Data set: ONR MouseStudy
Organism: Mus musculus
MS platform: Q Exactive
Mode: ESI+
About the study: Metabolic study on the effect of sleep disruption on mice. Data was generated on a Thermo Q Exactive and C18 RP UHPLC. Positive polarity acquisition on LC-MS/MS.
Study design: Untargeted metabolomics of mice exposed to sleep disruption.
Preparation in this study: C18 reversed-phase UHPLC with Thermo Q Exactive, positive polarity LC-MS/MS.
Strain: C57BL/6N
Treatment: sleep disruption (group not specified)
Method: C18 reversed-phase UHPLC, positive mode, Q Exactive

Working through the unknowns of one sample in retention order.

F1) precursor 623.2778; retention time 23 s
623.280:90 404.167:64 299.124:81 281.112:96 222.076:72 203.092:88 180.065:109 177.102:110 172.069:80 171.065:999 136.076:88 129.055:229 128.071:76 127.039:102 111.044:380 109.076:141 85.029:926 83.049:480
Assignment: Fragments with one fitting formula: 109.076 C6H9N2+, 85.029 C4H5O2+.

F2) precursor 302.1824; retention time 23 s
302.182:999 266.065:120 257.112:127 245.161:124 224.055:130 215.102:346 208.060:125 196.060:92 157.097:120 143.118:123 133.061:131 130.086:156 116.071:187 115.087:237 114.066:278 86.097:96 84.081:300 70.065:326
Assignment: Fragments with one fitting formula: 115.087 C5H11N2O+, 84.081 C5H10N+, 70.065 C4H8N+. Commonly read as 84.081 (lysine or pipecolate immonium), 70.065 (proline immonium), though other structures fit. Formula candidates: C12H24N5O4+ (83% of fragment height).

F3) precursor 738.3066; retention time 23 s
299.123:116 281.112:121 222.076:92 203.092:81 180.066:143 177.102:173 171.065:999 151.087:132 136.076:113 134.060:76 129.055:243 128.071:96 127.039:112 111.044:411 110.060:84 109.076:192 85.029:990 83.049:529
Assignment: Fragments with one fitting formula: 109.076 C6H9N2+, 85.029 C4H5O2+.

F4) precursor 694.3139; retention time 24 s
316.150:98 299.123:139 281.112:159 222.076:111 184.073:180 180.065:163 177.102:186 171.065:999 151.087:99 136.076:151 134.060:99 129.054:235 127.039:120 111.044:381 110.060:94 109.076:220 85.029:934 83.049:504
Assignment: Fragments with one fitting formula: 109.076 C6H9N2+, 85.029 C4H5O2+.

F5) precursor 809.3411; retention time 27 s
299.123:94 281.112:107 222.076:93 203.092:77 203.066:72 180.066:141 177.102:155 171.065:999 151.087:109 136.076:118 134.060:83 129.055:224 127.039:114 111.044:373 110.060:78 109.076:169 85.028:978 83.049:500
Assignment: Fragments with one fitting formula: 109.076 C6H9N2+, 85.028 C4H5O2+.

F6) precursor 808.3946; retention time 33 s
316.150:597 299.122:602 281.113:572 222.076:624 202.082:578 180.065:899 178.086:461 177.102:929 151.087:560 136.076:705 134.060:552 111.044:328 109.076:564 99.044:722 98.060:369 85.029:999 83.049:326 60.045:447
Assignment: Fragments with one fitting formula: 109.076 C6H9N2+, 85.029 C4H5O2+, 60.045 C2H6NO+.

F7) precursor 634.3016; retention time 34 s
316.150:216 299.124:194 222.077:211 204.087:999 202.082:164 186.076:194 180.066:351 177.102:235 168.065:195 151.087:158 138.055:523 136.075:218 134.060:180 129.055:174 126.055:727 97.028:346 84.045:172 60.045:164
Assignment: Fragments with one fitting formula: 84.045 C4H6NO+, 60.045 C2H6NO+. Commonly read as 84.045 (glutamate or glutamine fragment), though other structures fit.

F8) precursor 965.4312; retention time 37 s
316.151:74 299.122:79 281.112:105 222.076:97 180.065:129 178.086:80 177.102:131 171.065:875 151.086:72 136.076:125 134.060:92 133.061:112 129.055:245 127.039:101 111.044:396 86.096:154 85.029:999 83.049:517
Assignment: Fragments with one fitting formula: 86.096 C5H12N+, 85.029 C4H5O2+. Commonly read as 86.096 (leucine or isoleucine immonium), though other structures fit.

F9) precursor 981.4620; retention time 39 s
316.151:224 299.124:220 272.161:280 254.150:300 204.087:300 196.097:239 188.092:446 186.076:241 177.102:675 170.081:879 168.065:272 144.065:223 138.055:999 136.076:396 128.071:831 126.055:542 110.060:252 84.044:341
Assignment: Tentative composition C40H69N8O20+. Another ion of the same compound would help confirm this.

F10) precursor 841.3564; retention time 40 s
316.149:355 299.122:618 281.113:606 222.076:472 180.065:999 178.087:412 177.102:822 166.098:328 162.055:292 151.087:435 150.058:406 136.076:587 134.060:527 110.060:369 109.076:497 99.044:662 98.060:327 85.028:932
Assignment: Fragments with one fitting formula: 109.076 C6H9N2+, 85.028 C4H5O2+.

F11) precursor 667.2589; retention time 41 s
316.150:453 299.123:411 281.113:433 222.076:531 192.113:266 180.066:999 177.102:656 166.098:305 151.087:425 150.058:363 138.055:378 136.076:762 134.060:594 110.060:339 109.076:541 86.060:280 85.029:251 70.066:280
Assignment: Fragments with one fitting formula: 109.076 C6H9N2+, 86.060 C4H8NO+, 70.066 C4H8N+. Commonly read as 70.066 (proline immonium), though other structures fit.

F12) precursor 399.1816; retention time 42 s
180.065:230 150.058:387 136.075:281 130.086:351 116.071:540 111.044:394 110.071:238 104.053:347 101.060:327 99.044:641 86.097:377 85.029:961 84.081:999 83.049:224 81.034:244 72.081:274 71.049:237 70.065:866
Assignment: Fragments with one fitting formula: 85.029 C4H5O2+, 84.081 C5H10N+, 70.065 C4H8N+. Commonly read as 84.081 (lysine or pipecolate immonium), 70.065 (proline immonium), though other structures fit.

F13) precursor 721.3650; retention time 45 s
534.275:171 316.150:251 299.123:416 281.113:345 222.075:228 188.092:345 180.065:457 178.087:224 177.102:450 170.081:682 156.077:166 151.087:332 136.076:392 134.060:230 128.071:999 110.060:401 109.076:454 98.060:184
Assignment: Fragments with one fitting formula: 109.076 C6H9N2+.

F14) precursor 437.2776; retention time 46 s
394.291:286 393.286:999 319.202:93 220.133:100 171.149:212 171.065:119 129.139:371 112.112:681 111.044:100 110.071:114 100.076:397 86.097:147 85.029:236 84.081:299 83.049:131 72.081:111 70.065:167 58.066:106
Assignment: Fragments with one fitting formula: 129.139 C7H17N2+, 112.112 C7H14N+, 84.081 C5H10N+. Commonly read as 84.081 (lysine or pipecolate immonium), though other structures fit.

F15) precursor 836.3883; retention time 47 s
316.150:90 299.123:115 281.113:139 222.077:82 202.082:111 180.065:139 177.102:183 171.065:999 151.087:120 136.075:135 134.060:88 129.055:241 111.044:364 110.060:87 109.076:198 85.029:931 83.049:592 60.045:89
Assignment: Fragments with one fitting formula: 109.076 C6H9N2+, 85.029 C4H5O2+, 60.045 C2H6NO+.

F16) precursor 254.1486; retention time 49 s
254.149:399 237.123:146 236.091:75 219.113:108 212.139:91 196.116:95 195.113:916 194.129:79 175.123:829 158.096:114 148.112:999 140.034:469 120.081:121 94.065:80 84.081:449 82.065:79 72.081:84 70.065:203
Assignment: Mass differences fit NH3 to 237.123. Peaks explained: 195.113 C10H15N2O2+, 175.123 C11H15N2+, 148.112 C10H14N+, 140.034 C6H6NO3+. Tentative composition C12H20N3O3+.

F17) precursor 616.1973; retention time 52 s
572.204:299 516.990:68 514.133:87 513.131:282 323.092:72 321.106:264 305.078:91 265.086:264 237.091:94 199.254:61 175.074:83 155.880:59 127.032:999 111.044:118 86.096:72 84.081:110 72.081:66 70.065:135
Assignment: Fragments with one fitting formula: 86.096 C5H12N+, 84.081 C5H10N+, 70.065 C4H8N+.

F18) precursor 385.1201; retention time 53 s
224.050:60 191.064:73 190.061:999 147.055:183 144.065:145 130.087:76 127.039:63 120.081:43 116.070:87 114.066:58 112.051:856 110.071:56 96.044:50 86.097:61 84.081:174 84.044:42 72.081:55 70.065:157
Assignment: Fragments with one fitting formula: 144.065 C6H10NO3+, 84.081 C5H10N+, 70.065 C4H8N+. Commonly read as 84.081 (lysine or pipecolate immonium), 70.065 (proline immonium), though other structures fit.

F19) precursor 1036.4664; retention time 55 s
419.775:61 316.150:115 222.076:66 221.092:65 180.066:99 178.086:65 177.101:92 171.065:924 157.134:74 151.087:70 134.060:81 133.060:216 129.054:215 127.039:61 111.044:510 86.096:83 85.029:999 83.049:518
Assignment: Fragments with one fitting formula: 86.096 C5H12N+, 85.029 C4H5O2+.

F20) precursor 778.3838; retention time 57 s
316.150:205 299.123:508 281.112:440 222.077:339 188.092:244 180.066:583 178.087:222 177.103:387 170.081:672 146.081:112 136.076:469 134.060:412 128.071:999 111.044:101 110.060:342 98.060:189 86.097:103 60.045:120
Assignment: Fragments with one fitting formula: 146.081 C6H12NO3+, 86.097 C5H12N+, 60.045 C2H6NO+.

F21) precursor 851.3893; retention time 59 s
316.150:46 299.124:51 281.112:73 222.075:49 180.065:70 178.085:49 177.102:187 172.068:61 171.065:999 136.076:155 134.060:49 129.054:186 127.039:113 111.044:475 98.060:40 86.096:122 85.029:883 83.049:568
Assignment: Fragments with one fitting formula: 86.096 C5H12N+, 85.029 C4H5O2+.

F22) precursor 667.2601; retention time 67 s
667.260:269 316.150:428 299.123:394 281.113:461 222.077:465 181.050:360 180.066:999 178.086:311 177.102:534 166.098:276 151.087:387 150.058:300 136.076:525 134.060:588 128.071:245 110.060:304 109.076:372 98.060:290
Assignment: Fragments with one fitting formula: 109.076 C6H9N2+.

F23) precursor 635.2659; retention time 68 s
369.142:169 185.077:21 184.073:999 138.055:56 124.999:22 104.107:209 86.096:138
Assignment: Fragments with one fitting formula: 104.107 C5H14NO+, 86.096 C5H12N+. Commonly read as 104.107 (choline), though other structures fit.

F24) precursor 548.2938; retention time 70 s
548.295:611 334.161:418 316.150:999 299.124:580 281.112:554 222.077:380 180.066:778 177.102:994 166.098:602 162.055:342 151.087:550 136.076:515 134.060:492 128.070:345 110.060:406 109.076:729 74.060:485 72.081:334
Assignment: Fragments with one fitting formula: 109.076 C6H9N2+, 74.060 C3H8NO+, 72.081 C4H10N+.

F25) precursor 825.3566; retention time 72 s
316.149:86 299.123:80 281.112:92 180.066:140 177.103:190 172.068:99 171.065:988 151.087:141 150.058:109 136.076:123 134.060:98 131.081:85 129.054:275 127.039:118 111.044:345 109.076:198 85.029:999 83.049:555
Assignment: Fragments with one fitting formula: 131.081 C5H11N2O2+, 109.076 C6H9N2+, 85.029 C4H5O2+.
